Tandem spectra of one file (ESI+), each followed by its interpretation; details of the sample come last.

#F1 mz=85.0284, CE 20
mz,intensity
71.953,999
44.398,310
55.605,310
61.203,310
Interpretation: Composition C4H5O2+; not identified further. May be an in-source fragment. Much of the strong signal is not assigned to this ion. Observed at 8.0 min.

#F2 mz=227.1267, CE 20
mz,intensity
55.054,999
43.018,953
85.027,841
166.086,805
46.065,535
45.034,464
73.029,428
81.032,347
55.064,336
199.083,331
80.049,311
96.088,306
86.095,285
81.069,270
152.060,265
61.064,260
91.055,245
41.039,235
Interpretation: Precursor loses C6H10O4 to 81.069. By mass alone: 81.069 C6H9+, 80.049 C5H6N+, 73.029 C3H5O2+, 61.064 C3H9O+, 55.054 C4H7+, 46.065 C2H8N+, 43.018 C2H3O+, 41.039 C3H5+. No formula scored well. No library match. Observed at 8.0 min.

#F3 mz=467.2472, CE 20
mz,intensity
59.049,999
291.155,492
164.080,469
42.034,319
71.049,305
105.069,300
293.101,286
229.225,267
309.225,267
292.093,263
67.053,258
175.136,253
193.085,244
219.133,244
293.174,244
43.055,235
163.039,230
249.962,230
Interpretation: By mass alone: 71.049 C4H7O+, 59.049 C3H7O+, 42.034 C2H4N+. No formula scored well. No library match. Observed at 8.0 min.

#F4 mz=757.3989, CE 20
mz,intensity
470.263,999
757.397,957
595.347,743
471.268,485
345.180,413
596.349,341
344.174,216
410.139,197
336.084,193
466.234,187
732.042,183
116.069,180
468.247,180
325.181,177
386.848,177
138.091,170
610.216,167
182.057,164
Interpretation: Precursor loses C6H10O5 to 595.347. By mass alone: 138.091 C8H12NO+. No formula scored well. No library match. Observed at 8.0 min.

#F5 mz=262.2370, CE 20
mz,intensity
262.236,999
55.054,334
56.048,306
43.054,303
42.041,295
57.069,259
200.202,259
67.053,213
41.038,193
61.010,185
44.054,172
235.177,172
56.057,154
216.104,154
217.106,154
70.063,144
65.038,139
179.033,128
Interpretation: Tentative composition C14H32NO3+. A better scan would help confirm this. The spectrum may be mixed. Observed at 8.0 min.

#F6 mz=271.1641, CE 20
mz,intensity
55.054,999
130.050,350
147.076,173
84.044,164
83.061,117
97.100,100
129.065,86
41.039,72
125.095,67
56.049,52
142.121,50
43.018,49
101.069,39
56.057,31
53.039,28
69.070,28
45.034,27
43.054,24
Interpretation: Fragments: 147.076 C5H11N2O3+, 130.050 C5H8NO3+, 55.054 C4H7+. A weak lead: FA 8:1 amide of glutamine, C13H22N2O4, [M+H]+. Confidence 0.54. Observed at 8.1 min.

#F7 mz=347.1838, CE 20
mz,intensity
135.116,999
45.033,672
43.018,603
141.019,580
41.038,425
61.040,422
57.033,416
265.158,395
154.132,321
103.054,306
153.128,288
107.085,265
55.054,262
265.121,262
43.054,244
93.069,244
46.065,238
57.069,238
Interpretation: Tentative composition C20H27O5+. Confidence 0.89. The spectrum may be mixed. Observed at 8.1 min.

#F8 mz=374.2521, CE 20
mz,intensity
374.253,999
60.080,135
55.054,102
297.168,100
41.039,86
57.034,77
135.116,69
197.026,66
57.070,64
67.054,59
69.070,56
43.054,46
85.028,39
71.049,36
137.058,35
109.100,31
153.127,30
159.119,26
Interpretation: Tentative composition C19H36NO6+. Confidence 0.57. Observed at 8.2 min.

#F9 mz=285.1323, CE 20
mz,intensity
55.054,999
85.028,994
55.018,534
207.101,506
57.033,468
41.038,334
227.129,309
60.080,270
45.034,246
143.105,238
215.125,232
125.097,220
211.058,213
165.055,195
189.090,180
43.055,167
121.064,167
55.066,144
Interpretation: Assigned ions: 207.101 C12H15O3+, 85.028 C4H5O2+, 55.054 C4H7+, 55.018 C3H3O+. Tentative composition C14H21O6+. Confidence 0.60. Observed at 8.2 min.

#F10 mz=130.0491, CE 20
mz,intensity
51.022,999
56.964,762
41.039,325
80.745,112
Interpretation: Composition C5H8NO3+; not identified further. Confidence 0.98. Observed at 8.2 min.

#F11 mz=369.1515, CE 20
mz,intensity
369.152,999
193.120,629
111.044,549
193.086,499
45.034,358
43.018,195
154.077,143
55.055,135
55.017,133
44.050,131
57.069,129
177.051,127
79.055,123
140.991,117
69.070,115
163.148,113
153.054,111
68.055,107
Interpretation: Precursor loses C6H8O6 to 193.120. By mass alone: 163.148 C12H19+, 153.054 C8H9O3+, 111.044 C6H7O2+, 57.069 C4H9+, 55.017 C3H3O+, 45.034 C2H5O+, 43.018 C2H3O+. No formula scored well. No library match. Observed at 8.2 min.

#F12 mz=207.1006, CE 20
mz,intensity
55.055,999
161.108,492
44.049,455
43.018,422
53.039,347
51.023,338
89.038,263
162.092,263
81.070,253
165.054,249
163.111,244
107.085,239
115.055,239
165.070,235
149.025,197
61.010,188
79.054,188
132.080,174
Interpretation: Precursor loses C3H6 to 165.054, CO2 to 163.111. Fragments: 89.038 C7H5+, 81.070 C6H9+, 55.055 C4H7+, 53.039 C4H5+, 51.023 C4H3+, 43.018 C2H3O+. Tentative composition C12H15O3+. Confidence 0.89. Observed at 8.2 min.

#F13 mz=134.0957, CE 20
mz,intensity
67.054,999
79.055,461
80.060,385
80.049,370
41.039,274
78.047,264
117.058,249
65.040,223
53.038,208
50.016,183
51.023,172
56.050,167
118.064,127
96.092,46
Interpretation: Precursor loses C6H6 to 56.050. Tentative composition C9H12N+. Confidence 0.76. Observed at 8.2 min.
Structure candidates for C9H11N [M+H]+, most likely first: 2-prop-2-enylhexa-2,5-dienenitrile, C=CCC=C(C#N)CC=C: 0.04; 4-methylcycloocta-1,3,5,7-tetraen-1-amine, CC1=CC=C(N)C=CC=C1: 0.04; 3,3-dicyclopropylprop-2-enenitrile, N#CC=C(C1CC1)C1CC1: 0.03; something else: 0.89

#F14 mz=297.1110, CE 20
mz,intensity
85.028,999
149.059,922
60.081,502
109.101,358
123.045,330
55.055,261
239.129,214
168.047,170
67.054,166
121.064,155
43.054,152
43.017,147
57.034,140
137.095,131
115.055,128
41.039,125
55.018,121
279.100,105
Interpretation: Precursor loses H2O to 279.100. Peaks explained: 149.059 C9H9O2+, 123.045 C7H7O2+, 85.028 C4H5O2+, 55.055 C4H7+. Tentative composition C18H17O4+. Confidence 0.82. Observed at 8.2 min.

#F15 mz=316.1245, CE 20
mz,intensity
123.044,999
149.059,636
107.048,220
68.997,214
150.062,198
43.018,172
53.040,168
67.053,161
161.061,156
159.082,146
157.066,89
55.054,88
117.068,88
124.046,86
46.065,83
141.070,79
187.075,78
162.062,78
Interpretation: By mass alone: 123.044 C7H7O2+, 67.053 C5H7+, 55.054 C4H7+, 46.065 C2H8N+, 43.018 C2H3O+. No formula scored well. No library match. Observed at 8.2 min.

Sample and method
Sample origin: Homo sapiens
Instrument: Bruker TIMS tof MS
Extract: FASP residue (concentrate)
Material: urine
This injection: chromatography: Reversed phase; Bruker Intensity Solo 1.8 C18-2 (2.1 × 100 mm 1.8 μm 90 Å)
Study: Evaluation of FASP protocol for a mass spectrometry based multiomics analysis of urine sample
